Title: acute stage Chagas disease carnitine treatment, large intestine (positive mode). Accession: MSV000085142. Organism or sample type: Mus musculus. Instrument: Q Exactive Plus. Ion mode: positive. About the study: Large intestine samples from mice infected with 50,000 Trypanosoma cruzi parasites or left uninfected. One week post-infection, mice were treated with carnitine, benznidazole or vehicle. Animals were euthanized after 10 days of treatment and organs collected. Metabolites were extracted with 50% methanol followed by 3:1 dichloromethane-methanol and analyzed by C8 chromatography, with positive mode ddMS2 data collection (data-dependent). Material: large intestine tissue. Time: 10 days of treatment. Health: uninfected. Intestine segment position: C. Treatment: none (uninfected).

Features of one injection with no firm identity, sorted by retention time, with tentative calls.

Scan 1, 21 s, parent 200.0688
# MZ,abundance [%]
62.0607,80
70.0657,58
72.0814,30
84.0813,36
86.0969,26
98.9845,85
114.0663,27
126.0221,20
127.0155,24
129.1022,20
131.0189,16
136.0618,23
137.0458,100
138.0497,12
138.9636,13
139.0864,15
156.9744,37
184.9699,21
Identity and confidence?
Best ion formula, uncertain: C7H15KNO3+. This ion alone may not settle the call. Confidence 0.90.
Assigned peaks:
127.0155 = C4H8KO2+ (C3H7NO lost)
98.9845 = C2H4KO2+ (C5H11NO lost)
86.0969 = C5H12N+ (C2H3KO3 lost)
84.0813 = C5H10N+ (C2H5KO3 lost)
72.0814 = C4H10N+ (C3H5KO3 lost)
70.0657 = C4H8N+ (C3H7KO3 lost)
62.0607 = C2H8NO+ (C5H7KO2 lost)

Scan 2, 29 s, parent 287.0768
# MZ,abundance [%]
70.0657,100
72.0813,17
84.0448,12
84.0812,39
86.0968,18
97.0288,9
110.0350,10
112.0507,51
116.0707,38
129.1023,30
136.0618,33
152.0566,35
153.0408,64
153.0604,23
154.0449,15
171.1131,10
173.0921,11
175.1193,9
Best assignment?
Low-mass fragments fit 116.0707 C5H10NO2+, 112.0507 C4H6N3O+, 110.0350 C4H4N3O+, 97.0288 C5H5O2+, 86.0968 C5H12N+, 84.0812 C5H10N+, 84.0448 C4H6NO+, 72.0813 C4H10N+, 70.0657 C4H8N+. Often a marker: 86.0968 (leucine or isoleucine immonium), 84.0812 (lysine or pipecolate immonium), 70.0657 (proline immonium); isomers are possible.

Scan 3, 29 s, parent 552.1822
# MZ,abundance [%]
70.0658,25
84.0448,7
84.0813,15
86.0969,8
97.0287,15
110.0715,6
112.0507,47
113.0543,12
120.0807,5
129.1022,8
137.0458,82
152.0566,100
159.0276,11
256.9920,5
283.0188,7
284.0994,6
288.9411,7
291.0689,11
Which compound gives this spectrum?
Low-mass fragments fit 112.0507 C4H6N3O+, 110.0715 C5H8N3+, 97.0287 C5H5O2+, 86.0969 C5H12N+, 84.0813 C5H10N+, 84.0448 C4H6NO+, 70.0658 C4H8N+. Often a marker: 84.0813 (lysine or pipecolate immonium), 70.0658 (proline immonium); isomers are possible.

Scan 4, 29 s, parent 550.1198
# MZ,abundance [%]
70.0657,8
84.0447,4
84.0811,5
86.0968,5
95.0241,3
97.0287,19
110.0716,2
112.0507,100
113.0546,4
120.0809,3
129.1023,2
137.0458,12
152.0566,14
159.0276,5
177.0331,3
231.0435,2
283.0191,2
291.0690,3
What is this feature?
Low-mass fragments fit 112.0507 C4H6N3O+, 97.0287 C5H5O2+, 86.0968 C5H12N+, 70.0657 C4H8N+.

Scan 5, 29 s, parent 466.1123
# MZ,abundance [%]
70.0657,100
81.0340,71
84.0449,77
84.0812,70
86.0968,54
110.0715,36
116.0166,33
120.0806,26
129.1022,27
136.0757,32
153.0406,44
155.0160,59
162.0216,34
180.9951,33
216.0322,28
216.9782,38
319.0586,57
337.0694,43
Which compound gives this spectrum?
Losses from the precursor: C5H7NO3 to 337.0694. Low-mass fragments fit 120.0806 C8H10N+, 110.0715 C5H8N3+, 86.0968 C5H12N+, 84.0812 C5H10N+, 84.0449 C4H6NO+, 81.0340 C5H5O+, 70.0657 C4H8N+. Often a marker: 120.0806 (phenylalanine immonium), 110.0715 (histidine immonium), 86.0968 (leucine or isoleucine immonium); isomers are possible.

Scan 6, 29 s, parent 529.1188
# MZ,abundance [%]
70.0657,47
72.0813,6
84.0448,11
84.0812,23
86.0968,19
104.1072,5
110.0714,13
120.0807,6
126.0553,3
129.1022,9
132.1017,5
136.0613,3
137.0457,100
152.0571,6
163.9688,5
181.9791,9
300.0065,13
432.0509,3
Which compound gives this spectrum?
Low-mass fragments fit 120.0807 C8H10N+, 110.0714 C5H8N3+, 104.1072 C5H14NO+, 86.0968 C5H12N+, 84.0812 C5H10N+, 84.0448 C4H6NO+, 72.0813 C4H10N+, 70.0657 C4H8N+. Often a marker: 84.0812 (lysine or pipecolate immonium), 70.0657 (proline immonium); isomers are possible.

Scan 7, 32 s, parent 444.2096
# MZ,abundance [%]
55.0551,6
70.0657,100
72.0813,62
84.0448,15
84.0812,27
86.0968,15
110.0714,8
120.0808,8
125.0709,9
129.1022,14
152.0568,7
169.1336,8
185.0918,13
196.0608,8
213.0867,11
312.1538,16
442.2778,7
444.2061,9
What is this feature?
Best ion formula, uncertain: C18H30N5O8+. This ion alone may not settle the call. Confidence 0.68.
Assigned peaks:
444.2061 = precursor
213.0867 = C9H13N2O4+
196.0608 = C9H10NO4+
185.0918 = C8H13N2O3+
169.1336 = C9H17N2O+
152.0568 = C5H6N5O+
129.1022 = C6H13N2O+
125.0709 = C6H9N2O+
120.0808 = C8H10N+
110.0714 = C5H8N3+
86.0968 = C5H12N+
84.0812 = C5H10N+
84.0448 = C4H6NO+
72.0813 = C4H10N+
70.0657 = C4H8N+
55.0551 = C4H7+

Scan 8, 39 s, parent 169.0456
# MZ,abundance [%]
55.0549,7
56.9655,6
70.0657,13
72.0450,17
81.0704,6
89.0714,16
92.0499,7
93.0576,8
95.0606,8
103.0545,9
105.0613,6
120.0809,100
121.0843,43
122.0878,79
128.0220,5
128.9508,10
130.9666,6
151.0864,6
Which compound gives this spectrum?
Low-mass fragments fit 55.0549 C4H7+.

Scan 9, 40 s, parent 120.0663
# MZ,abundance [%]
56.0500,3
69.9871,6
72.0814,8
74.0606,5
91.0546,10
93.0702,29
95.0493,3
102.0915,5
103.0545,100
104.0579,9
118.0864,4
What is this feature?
The ion is C4H10NO3+.

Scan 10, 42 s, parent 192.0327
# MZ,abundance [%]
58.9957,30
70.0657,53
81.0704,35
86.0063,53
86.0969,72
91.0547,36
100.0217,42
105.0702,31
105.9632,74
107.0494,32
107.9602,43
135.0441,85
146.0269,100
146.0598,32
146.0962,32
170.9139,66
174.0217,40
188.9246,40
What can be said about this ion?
Tentatively 2-(carboxymethyl)-1,3-thiazolidine-4-carboxylic acid, O=C(O)CC1NC(C(=O)O)CS1 (C6H9NO4S, [M+H]+). Much of the strong signal is not assigned to this ion.

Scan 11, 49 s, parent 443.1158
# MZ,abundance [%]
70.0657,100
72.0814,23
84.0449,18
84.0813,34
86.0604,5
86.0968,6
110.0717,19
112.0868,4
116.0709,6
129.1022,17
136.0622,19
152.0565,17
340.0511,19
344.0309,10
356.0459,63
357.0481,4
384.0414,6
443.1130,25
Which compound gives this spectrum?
Low-mass fragments fit 136.0622 C5H6N5+, 116.0709 C5H10NO2+, 86.0968 C5H12N+, 84.0813 C5H10N+, 84.0449 C4H6NO+, 72.0814 C4H10N+, 70.0657 C4H8N+. Often a marker: 136.0622 (protonated adenine), 84.0813 (lysine or pipecolate immonium), 84.0449 (glutamate or glutamine fragment); isomers are possible.

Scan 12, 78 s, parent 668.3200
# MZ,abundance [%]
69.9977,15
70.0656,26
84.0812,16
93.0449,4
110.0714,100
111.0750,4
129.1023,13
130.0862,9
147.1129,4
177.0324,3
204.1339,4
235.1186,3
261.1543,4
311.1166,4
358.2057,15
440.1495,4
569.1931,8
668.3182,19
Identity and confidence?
C28H46N9O8S+; most likely C28H45N9O8S as [M+H]+. No structure assigned. Confidence 0.79.
Assigned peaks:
668.3182 = precursor
204.1339 = C8H18N3O3+
147.1129 = C6H15N2O2+
130.0862 = C6H12NO2+
129.1023 = C6H13N2O+
110.0714 = C5H8N3+
93.0449 = C5H5N2+
84.0812 = C5H10N+
70.0656 = C4H8N+
Possible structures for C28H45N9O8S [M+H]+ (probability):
CSCCC(NC(C)=O)C(=O)NC(Cc1cnc[nH]1)C(=O)N1CCCC1C(=O)NCC(=O)NCC(=O)NC(CCCCN)C(=O)O (in silico), p=0.18
not listed, p=0.82

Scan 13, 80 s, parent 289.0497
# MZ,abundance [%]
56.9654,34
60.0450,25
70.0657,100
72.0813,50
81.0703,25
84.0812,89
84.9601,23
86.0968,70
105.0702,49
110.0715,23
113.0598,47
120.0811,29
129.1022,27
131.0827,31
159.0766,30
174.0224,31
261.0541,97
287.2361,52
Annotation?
Formula candidates: C10H13N2O6S+ 0.34. Losses from the precursor: CO to 261.0541. Low-mass fragments fit 159.0766 C6H11N2O3+, 120.0811 C8H10N+, 105.0702 C8H9+, 86.0968 C5H12N+, 84.0812 C5H10N+, 81.0703 C6H9+, 72.0813 C4H10N+, 70.0657 C4H8N+, 60.0450 C2H6NO+. Often a marker: 120.0811 (phenylalanine immonium), 86.0968 (leucine or isoleucine immonium), 84.0812 (lysine or pipecolate immonium); isomers are possible.

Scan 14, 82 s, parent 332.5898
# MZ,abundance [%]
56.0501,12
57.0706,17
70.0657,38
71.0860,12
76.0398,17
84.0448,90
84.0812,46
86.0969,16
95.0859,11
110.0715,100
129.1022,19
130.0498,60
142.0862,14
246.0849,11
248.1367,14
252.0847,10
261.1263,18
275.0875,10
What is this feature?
Low-mass fragments fit 130.0498 C5H8NO3+, 110.0715 C5H8N3+, 95.0859 C7H11+, 86.0969 C5H12N+, 84.0812 C5H10N+, 84.0448 C4H6NO+, 76.0398 C2H6NO2+, 71.0860 C5H11+, 70.0657 C4H8N+, 57.0706 C4H9+, 56.0501 C3H6N+. Often a marker: 110.0715 (histidine immonium), 86.0969 (leucine or isoleucine immonium), 84.0812 (lysine or pipecolate immonium); isomers are possible.

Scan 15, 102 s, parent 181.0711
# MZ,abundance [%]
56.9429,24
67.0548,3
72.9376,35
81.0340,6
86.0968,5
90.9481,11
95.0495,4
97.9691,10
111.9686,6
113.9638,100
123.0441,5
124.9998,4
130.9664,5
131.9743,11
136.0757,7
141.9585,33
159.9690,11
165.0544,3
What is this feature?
Best ion formula, uncertain: C7H9N4O2+. The call may need more than this one scan. Much of the strong signal is not assigned to this ion.

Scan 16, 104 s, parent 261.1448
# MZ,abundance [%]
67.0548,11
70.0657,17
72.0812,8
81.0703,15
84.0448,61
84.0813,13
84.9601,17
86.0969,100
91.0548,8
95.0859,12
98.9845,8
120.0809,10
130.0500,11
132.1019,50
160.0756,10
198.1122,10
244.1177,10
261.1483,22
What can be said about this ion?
[M+H]+ of C11H20N2O5; a weak lead is gamma-Glutamylleucine, CC(C)CC(NC(=O)CCC(N)C(=O)O)C(=O)O or something close to it. Class: Carboxylic acids and derivatives. Confidence 0.55.
Assigned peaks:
261.1483 = precursor
244.1177 = C11H18NO5+ (NH3 lost)
198.1122 = C10H16NO3+ (CH5NO2 lost)
160.0756 = C10H10NO+ (CH11NO4 lost)
132.1019 = C6H14NO2+ (C5H7NO3 lost)
130.0500 = C5H8NO3+ (C6H13NO2 lost)
120.0809 = C8H10N+ (C3H11NO5 lost)
95.0859 = C7H11+ (C4H10N2O5 lost)
91.0548 = C7H7+ (C4H14N2O5 lost)
86.0969 = C5H12N+ (C6H9NO5 lost)
84.0813 = C5H10N+ (C6H11NO5 lost)
84.0448 = C4H6NO+ (C7H15NO4 lost)
81.0703 = C6H9+ (C5H12N2O5 lost)
72.0812 = C4H10N+ (C7H11NO5 lost)
70.0657 = C4H8N+ (C7H13NO5 lost)
67.0548 = C5H7+ (C6H14N2O5 lost)
Possible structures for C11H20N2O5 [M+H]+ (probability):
gamma-Glutamylleucine, CC(C)CC(NC(=O)CCC(N)C(=O)O)C(=O)O, p=0.55
gamma-Glu-Ile, CCC(C)C(NC(=O)CCC(N)C(=O)O)C(=O)O, p=0.17
2-[[(4S)-4-amino-4-carboxybutanoyl]amino]hexanoic acid, CCCCC(NC(=O)CCC(N)C(=O)O)C(=O)O, p=0.07
not listed, p=0.21

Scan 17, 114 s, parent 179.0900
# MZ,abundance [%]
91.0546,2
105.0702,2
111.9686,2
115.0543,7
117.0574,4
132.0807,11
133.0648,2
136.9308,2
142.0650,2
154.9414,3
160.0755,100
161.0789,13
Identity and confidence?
Likely 5-Hydroxytryptophol, OCCc1c[nH]c2ccc(O)cc12 (C10H11NO2, [M+H]+). The selected precursor is its M+1 isotope peak. Confidence 0.72.

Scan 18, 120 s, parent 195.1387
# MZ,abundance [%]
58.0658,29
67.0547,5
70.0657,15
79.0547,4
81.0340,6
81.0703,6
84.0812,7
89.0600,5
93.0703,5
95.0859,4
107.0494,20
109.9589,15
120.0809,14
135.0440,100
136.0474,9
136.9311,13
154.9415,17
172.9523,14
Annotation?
Low-mass fragments fit 120.0809 C8H10N+, 107.0494 C7H7O+, 93.0703 C7H9+, 89.0600 C4H9O2+, 81.0703 C6H9+, 81.0340 C5H5O+, 58.0658 C3H8N+.

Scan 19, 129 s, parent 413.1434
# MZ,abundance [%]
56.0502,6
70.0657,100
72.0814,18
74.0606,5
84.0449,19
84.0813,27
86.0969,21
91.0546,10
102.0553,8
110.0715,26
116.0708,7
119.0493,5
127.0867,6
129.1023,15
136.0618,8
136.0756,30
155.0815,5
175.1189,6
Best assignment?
Low-mass fragments fit 116.0708 C5H10NO2+, 110.0715 C5H8N3+, 102.0553 C4H8NO2+, 91.0546 C7H7+, 86.0969 C5H12N+, 84.0813 C5H10N+, 84.0449 C4H6NO+, 74.0606 C3H8NO+, 72.0814 C4H10N+, 70.0657 C4H8N+, 56.0502 C3H6N+. Often a marker: 110.0715 (histidine immonium), 86.0969 (leucine or isoleucine immonium), 84.0813 (lysine or pipecolate immonium); isomers are possible.

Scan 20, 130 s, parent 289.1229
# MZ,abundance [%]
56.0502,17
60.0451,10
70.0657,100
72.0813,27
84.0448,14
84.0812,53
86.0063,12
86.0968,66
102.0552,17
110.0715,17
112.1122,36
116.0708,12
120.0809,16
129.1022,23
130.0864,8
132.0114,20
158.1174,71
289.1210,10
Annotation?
Low-mass fragments fit 120.0809 C8H10N+, 116.0708 C5H10NO2+, 112.1122 C7H14N+, 110.0715 C5H8N3+, 102.0552 C4H8NO2+, 86.0968 C5H12N+, 84.0812 C5H10N+, 84.0448 C4H6NO+, 72.0813 C4H10N+, 70.0657 C4H8N+, 60.0451 C2H6NO+, 56.0502 C3H6N+. Often a marker: 120.0809 (phenylalanine immonium), 110.0715 (histidine immonium), 86.0968 (leucine or isoleucine immonium); isomers are possible.

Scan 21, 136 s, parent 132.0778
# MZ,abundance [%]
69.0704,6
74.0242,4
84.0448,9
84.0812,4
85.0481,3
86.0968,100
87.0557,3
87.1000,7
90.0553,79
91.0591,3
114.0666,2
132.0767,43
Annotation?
Low-mass fragments fit 90.0553 C3H8NO2+, 84.0448 C4H6NO+, 69.0704 C5H9+.

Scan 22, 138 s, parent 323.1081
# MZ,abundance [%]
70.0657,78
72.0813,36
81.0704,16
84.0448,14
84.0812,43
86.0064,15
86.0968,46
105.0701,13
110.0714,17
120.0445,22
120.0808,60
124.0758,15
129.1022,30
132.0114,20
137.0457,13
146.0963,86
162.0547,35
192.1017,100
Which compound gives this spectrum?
Low-mass fragments fit 120.0808 C8H10N+, 110.0714 C5H8N3+, 105.0701 C8H9+, 86.0968 C5H12N+, 84.0812 C5H10N+, 84.0448 C4H6NO+, 81.0704 C6H9+, 72.0813 C4H10N+, 70.0657 C4H8N+. Often a marker: 120.0808 (phenylalanine immonium), 110.0714 (histidine immonium), 86.0968 (leucine or isoleucine immonium); isomers are possible.

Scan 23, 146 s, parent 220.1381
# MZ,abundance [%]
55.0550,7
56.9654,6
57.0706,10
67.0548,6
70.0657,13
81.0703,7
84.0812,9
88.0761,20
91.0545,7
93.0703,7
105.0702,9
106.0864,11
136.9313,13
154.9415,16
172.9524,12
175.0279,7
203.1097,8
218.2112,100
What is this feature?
Best ion formula, uncertain: C10H22NO2S+. The call may need more than this one scan. Much of the strong signal is not assigned to this ion.

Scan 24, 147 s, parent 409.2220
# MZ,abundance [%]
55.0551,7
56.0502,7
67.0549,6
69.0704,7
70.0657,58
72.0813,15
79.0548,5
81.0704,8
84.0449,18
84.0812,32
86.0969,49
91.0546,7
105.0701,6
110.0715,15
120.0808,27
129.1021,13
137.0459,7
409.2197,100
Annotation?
Low-mass fragments fit 120.0808 C8H10N+, 110.0715 C5H8N3+, 105.0701 C8H9+, 91.0546 C7H7+, 86.0969 C5H12N+, 84.0812 C5H10N+, 84.0449 C4H6NO+, 81.0704 C6H9+, 79.0548 C6H7+, 72.0813 C4H10N+, 70.0657 C4H8N+, 69.0704 C5H9+, 67.0549 C5H7+, 56.0502 C3H6N+, 55.0551 C4H7+. Often a marker: 120.0808 (phenylalanine immonium), 110.0715 (histidine immonium), 84.0812 (lysine or pipecolate immonium); isomers are possible.

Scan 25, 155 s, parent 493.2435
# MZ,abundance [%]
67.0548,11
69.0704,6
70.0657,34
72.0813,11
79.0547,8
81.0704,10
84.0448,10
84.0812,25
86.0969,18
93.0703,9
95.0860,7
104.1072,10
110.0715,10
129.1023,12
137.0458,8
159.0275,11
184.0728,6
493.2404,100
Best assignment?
Low-mass fragments fit 110.0715 C5H8N3+, 104.1072 C5H14NO+, 95.0860 C7H11+, 93.0703 C7H9+, 86.0969 C5H12N+, 84.0812 C5H10N+, 84.0448 C4H6NO+, 81.0704 C6H9+, 79.0547 C6H7+, 72.0813 C4H10N+, 70.0657 C4H8N+, 69.0704 C5H9+, 67.0548 C5H7+. Often a marker: 110.0715 (histidine immonium), 104.1072 (choline), 84.0812 (lysine or pipecolate immonium); isomers are possible.
